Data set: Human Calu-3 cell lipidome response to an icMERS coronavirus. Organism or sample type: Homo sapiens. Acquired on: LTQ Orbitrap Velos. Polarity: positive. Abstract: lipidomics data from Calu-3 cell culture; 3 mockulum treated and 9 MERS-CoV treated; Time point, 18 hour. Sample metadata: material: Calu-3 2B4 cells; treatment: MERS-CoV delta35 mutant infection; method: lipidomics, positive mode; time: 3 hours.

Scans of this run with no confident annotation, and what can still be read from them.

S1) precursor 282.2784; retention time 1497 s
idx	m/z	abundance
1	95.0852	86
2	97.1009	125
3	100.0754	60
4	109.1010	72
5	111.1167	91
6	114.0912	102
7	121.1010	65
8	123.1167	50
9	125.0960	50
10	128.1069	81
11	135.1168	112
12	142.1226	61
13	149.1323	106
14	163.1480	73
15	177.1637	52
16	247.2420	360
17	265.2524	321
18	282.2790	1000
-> A weak lead: FA 18:1 amide, C18H35NO, [M+H]+. (p = 0.61).
Peaks:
  95.0852 C7H11+ (C11H25NO lost)
  97.1009 C7H13+ (C11H23NO lost)
  100.0754 C5H10NO+ (C13H26 lost)
  109.1010 C8H13+ (C10H23NO lost)
  111.1167 C8H15+ (C10H21NO lost)
  114.0912 C6H12NO+ (C12H24 lost)
  121.1010 C9H13+ (C9H23NO lost)
  123.1167 C9H15+ (C9H21NO lost)
  125.0960 C8H13O+ (C10H23N lost)
  128.1069 C7H14NO+ (C11H22 lost)
  135.1168 C10H15+ (C8H21NO lost)
  142.1226 C8H16NO+ (C10H20 lost)
  149.1323 C11H17+ (C7H19NO lost)
  247.2420 C18H31+ (H2O + NH3 lost)
  265.2524 C18H33O+ (NH3 lost)
  282.2790 C18H36NO+ (precursor)

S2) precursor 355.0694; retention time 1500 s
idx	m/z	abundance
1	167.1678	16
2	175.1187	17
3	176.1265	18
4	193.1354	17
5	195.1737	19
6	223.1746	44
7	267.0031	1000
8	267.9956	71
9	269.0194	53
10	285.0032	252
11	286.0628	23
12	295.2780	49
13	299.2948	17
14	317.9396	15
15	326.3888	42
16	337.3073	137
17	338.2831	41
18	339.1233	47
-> Likely siloxane background ion. This scan alone may not settle the call. (p = 0.93)

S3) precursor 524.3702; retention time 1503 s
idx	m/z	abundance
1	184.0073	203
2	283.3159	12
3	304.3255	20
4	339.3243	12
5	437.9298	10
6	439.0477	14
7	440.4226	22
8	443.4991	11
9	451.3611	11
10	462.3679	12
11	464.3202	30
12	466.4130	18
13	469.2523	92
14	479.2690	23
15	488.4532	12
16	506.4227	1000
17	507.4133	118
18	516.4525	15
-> Ion formula C26H55NO7P+; adduct and structure open. This scan alone may not settle the call. Much of the strong signal is not assigned to this ion.

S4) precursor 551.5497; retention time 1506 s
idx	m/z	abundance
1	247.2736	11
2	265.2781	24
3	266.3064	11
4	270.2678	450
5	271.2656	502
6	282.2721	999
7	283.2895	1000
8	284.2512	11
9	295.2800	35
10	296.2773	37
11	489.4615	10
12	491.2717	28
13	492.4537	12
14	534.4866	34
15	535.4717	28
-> Ion formula C35H71N2O2+; adduct and structure open. This scan alone may not settle the call.

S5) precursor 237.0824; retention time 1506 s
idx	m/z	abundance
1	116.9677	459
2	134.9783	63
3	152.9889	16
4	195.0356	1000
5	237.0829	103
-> Reads as calcium adduct ion (CaC8H21O3S+). (p = 0.93)

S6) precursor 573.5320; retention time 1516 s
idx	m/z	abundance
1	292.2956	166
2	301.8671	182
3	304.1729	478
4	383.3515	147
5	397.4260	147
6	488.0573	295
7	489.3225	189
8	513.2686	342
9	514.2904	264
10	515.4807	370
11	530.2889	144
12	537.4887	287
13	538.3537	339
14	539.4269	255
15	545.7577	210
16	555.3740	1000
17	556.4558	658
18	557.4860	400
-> Ion formula C35H70N2NaO2+; adduct and structure open. This ion alone may not settle the call.

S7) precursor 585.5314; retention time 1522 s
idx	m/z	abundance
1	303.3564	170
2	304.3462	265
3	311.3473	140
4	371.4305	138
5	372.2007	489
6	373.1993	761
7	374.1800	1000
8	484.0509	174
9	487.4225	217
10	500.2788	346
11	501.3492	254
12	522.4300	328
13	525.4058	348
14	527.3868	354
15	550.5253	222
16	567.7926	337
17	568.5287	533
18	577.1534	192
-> Ion formula C36H70N2NaO2+; adduct and structure open. This ion alone may not settle the call. Much of the strong signal is not assigned to this ion.

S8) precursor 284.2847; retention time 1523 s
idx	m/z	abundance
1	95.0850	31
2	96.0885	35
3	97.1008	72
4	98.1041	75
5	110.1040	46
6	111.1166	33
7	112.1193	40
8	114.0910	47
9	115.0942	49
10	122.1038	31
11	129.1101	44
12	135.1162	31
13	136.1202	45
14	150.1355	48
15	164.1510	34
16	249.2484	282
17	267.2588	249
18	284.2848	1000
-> Neutral losses: NH3 to 267.2588, H2O + NH3 to 249.2484. Formula: undetermined. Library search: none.

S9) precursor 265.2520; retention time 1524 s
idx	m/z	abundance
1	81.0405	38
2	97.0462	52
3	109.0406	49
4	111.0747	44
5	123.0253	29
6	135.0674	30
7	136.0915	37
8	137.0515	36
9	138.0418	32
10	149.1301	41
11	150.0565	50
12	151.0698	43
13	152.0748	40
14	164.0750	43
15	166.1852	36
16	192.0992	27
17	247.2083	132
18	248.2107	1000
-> Ion formula C18H33O+; adduct and structure open. This scan alone may not settle the call. Much of the strong signal is not assigned to this ion.

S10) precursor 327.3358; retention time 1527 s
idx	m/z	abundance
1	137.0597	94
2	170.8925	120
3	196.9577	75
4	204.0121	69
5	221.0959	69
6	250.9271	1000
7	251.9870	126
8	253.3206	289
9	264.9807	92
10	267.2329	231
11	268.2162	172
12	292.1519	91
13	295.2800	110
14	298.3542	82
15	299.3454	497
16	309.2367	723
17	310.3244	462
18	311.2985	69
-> Ion formula C20H43N2O+; adduct and structure open. This scan alone may not settle the call.

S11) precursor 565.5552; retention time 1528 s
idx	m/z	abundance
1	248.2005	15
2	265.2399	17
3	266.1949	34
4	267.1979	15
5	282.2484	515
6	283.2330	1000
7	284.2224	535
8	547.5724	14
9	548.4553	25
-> Ion formula probably C36H71N2O2+. The selected precursor is its M+2 isotope peak.

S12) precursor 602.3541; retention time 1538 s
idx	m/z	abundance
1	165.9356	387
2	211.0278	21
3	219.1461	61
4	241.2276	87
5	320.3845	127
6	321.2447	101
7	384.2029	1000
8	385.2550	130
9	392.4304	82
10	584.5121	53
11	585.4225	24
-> [M+Na]+ of C34H49N3O5, probably Cn1c(=O)n(Cc2cc(C(C)(C)C)c(O)c(C(C)(C)C)c2)c(=O)n(Cc2cc(C(C)(C)C)c(O)c(C(C)(C)C)c2)c1=O. This scan alone may not settle the call. (p = 0.72).
Peaks:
  219.1461 C11H20N2NaO+
  241.2276 C14H29N2O+
  321.2447 C23H31N+•
  384.2029 C23H27N3NaO+
Ranked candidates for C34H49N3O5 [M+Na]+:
  Cn1c(=O)n(Cc2cc(C(C)(C)C)c(O)c(C(C)(C)C)c2)c(=O)n(Cc2cc(C(C)(C)C)c(O)c(C(C)(C)C)c2)c1=O, p=72%
  none of these, p=28%

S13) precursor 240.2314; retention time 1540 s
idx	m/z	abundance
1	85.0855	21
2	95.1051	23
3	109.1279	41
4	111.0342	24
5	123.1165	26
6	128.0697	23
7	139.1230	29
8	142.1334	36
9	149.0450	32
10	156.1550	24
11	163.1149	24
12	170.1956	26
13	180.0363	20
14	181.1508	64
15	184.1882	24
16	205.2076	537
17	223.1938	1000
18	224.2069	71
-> Ion formula probably C15H30NO+.

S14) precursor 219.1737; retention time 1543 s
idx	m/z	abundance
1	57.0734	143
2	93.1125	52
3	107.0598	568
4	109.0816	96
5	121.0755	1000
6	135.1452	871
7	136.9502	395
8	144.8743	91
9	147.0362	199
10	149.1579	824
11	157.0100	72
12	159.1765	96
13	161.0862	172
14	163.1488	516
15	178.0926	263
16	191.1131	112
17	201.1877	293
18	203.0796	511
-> Ion formula probably C15H23O+. This scan alone may not settle the call.

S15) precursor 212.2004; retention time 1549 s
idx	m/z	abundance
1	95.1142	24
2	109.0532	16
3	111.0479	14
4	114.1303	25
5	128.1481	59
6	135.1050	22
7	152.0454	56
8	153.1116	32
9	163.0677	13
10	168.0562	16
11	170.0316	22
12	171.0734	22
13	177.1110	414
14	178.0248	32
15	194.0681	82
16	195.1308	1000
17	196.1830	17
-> Ion formula probably C13H26NO+. Much of the strong signal is not assigned to this ion.

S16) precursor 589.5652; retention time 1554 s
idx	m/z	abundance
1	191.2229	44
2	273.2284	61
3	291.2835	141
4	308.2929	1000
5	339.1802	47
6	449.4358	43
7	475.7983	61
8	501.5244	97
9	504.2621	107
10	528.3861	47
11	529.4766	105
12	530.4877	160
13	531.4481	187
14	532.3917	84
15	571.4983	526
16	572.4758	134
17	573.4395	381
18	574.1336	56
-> Ion formula probably C38H73N2O2+.

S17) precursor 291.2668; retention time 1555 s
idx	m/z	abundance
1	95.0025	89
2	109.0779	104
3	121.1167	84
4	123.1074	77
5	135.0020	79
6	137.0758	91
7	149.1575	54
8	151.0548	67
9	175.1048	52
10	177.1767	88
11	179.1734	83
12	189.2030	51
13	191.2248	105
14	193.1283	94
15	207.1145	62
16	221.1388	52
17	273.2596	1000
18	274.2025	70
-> Ion formula probably C20H35O+. This scan alone may not settle the call.

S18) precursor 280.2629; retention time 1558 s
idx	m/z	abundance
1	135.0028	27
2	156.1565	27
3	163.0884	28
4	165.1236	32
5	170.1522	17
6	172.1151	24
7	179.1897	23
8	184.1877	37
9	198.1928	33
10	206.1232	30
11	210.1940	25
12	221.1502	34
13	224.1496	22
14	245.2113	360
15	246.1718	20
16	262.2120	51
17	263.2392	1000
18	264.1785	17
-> Ion formula probably C18H34NO+.

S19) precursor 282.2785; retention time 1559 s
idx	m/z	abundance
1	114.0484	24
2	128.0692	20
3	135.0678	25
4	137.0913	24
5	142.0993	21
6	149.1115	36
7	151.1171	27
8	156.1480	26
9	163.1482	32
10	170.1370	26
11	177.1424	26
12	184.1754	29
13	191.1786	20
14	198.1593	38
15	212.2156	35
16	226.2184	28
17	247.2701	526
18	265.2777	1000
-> Ion formula C18H36NO+; adduct and structure open. This scan alone may not settle the call.

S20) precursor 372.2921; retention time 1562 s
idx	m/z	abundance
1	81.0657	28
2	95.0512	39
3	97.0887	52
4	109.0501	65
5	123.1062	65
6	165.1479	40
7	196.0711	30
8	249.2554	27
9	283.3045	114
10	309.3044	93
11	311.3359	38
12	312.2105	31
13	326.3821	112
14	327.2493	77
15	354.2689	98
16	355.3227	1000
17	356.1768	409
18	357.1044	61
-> Ion formula C21H42NO2S+; adduct and structure open. This scan alone may not settle the call. Much of the strong signal is not assigned to this ion.

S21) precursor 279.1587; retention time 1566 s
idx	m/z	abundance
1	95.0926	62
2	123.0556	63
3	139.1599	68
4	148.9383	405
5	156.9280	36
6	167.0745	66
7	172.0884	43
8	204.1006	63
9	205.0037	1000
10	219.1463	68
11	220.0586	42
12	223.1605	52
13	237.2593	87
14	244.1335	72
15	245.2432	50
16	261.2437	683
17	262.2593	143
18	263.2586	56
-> Ion formula C16H23O4+; adduct and structure open. This scan alone may not settle the call. Much of the strong signal is not assigned to this ion.

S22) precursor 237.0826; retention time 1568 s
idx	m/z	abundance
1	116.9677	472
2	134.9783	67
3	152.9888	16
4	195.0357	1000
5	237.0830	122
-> Reads as calcium adduct ion (CaC8H21O3S+). (p = 0.93)

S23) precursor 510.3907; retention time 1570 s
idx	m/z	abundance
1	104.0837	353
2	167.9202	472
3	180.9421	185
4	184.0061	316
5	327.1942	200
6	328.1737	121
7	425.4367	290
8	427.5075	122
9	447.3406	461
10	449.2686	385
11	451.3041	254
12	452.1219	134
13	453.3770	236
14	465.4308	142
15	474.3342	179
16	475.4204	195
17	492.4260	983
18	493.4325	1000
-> Ion formula probably C26H57NO6P+.

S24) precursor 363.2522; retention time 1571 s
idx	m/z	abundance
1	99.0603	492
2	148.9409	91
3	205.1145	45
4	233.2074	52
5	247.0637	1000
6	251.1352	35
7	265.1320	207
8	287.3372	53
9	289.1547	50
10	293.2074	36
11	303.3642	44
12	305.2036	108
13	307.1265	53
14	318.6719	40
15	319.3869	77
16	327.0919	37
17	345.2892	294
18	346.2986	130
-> Ion formula probably C22H35O4+. Much of the strong signal is not assigned to this ion.

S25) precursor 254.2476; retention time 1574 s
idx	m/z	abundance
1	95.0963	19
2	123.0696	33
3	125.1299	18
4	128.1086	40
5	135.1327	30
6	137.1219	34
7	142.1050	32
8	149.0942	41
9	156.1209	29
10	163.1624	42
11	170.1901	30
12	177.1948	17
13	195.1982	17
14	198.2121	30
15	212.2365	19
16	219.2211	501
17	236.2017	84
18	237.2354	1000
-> Ion formula C16H32NO+; adduct and structure open. This scan alone may not settle the call. Much of the strong signal is not assigned to this ion.
